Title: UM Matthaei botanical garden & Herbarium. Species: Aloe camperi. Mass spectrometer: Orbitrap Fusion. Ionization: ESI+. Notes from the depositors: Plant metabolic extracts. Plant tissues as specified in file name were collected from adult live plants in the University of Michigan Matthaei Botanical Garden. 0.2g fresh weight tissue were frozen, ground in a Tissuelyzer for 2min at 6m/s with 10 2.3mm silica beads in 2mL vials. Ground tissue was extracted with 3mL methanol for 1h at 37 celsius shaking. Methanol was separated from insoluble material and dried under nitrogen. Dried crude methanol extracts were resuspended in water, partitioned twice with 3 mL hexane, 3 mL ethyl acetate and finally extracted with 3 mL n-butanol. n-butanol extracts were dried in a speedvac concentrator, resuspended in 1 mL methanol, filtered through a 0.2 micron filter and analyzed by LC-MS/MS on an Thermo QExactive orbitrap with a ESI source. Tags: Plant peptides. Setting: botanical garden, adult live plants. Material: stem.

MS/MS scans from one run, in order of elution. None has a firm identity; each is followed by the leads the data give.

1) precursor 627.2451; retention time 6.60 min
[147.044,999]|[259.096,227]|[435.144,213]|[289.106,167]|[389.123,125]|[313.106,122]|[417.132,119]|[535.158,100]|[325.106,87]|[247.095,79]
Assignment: Tentative formulas, best first: C34H35N4O8+ 0.19. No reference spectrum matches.

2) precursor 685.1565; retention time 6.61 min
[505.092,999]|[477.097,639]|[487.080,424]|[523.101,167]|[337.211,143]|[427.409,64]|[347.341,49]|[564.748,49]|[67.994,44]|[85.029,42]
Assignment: Best ion formula, uncertain: C36H29O14+. Estimated probability 0.69.
Peak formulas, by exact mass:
85.029: C4H5O2+
477.097: C29H17O7+
505.092: C30H17O8+
523.101: C30H19O9+

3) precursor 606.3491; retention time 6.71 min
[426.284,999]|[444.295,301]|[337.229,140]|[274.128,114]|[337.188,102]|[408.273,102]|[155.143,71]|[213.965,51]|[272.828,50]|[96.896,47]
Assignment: Losses from the precursor: C6H10O5 to 444.295, C6H12O6 to 426.284. Formula: undetermined. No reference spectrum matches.

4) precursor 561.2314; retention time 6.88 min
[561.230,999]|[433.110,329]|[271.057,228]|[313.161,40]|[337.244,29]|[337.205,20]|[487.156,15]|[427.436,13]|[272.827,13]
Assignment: Likely formula C27H38O11 ([M+Na]+, ion C27H38NaO11+). Estimated probability 0.85.
Peak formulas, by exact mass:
271.057: C13H12NaO5+
313.161: C14H26NaO6+
433.110: C19H22NaO10+
487.156: C23H28NaO10+
561.230: C27H38NaO11+ (precursor)

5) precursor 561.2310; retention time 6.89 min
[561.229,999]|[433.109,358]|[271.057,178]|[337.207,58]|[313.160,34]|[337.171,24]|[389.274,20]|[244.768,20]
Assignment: Likely formula C27H38O11 ([M+Na]+, ion C27H38NaO11+). Estimated probability 0.84.
Peak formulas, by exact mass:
271.057: C13H12NaO5+
433.109: C19H22NaO10+
561.229: C27H38NaO11+ (precursor)

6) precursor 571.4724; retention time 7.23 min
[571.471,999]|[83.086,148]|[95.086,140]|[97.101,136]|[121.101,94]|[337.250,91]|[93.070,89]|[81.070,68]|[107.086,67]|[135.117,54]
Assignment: Best ion formula, uncertain: C37H63O4+.
Peak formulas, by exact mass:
81.070: C6H9+
83.086: C6H11+
93.070: C7H9+
95.086: C7H11+
97.101: C7H13+
107.086: C8H11+
121.101: C9H13+
135.117: C10H15+
571.471: C37H63O4+ (precursor)

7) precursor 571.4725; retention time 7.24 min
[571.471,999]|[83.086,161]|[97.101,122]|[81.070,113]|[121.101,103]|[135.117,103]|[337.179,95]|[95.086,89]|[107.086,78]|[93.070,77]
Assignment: Best ion formula, uncertain: C37H63O4+.
Peak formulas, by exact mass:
81.070: C6H9+
83.086: C6H11+
93.070: C7H9+
95.086: C7H11+
97.101: C7H13+
107.086: C8H11+
121.101: C9H13+
135.117: C10H15+
571.471: C37H63O4+ (precursor)

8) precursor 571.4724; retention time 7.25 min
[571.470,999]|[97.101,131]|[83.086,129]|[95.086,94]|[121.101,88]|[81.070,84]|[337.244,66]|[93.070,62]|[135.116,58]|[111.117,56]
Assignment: Best ion formula, uncertain: C37H63O4+.
Peak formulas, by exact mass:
81.070: C6H9+
83.086: C6H11+
93.070: C7H9+
95.086: C7H11+
97.101: C7H13+
111.117: C8H15+
121.101: C9H13+
135.116: C10H15+
571.470: C37H63O4+ (precursor)
